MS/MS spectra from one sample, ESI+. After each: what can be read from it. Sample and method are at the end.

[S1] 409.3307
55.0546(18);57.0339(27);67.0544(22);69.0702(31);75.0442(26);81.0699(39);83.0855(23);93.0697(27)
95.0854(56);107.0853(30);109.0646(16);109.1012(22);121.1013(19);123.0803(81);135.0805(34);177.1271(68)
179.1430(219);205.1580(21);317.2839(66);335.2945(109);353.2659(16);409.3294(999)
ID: Probably MG 22:3, C25H44O4, as [M+H]+. Confidence 0.74. Observed at 7.9 min.
Peaks:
- 55.0546: C4H7+
- 57.0339: C3H5O+
- 67.0544: C5H7+
- 69.0702: C5H9+
- 75.0442: C3H7O2+
- 81.0699: C6H9+
- 83.0855: C6H11+
- 93.0697: C7H9+
- 95.0854: C7H11+
- 107.0853: C8H11+
- 109.0646: C7H9O+
- 109.1012: C8H13+
- 121.1013: C9H13+
- 123.0803: C8H11O+
- 135.0805: C9H11O+
- 177.1271: C12H17O+
- 179.1430: C12H19O+
- 205.1580: C14H21O+
- 317.2839: C22H37O+ (C3H8O3 lost)
- 335.2945: C22H39O2+ (C3H6O2 lost)
- 409.3294: precursor

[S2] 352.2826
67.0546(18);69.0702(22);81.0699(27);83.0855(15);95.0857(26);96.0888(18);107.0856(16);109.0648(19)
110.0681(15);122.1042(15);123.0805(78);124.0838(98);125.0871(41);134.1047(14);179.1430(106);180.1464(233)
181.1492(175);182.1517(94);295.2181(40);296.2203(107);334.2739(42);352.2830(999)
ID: Mass differences fit C4H8 to 296.2203. Fragments with one fitting formula: 123.0805 C8H11O+, 109.0648 C7H9O+, 107.0856 C8H11+, 95.0857 C7H11+, 83.0855 C6H11+, 81.0699 C6H9+, 69.0702 C5H9+, 67.0546 C5H7+. Observed at 8.0 min.

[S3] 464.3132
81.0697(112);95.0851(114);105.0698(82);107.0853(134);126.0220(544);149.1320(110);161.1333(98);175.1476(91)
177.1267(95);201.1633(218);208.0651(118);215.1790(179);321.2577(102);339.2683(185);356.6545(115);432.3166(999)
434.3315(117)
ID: Best ion formula, uncertain: C23H47NO6P+. This ion alone may not settle the call. Confidence 0.66. Observed at 7.9 min.
Peaks:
- 81.0697: C6H9+
- 95.0851: C7H11+
- 105.0698: C8H9+
- 107.0853: C8H11+
- 149.1320: C11H17+
- 161.1333: C12H17+
- 175.1476: C13H19+
- 177.1267: C12H17O+
- 201.1633: C15H21+
- 215.1790: C16H23+

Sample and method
Source given for the study: environmental samples
Acquired on: Q Exactive
Preparation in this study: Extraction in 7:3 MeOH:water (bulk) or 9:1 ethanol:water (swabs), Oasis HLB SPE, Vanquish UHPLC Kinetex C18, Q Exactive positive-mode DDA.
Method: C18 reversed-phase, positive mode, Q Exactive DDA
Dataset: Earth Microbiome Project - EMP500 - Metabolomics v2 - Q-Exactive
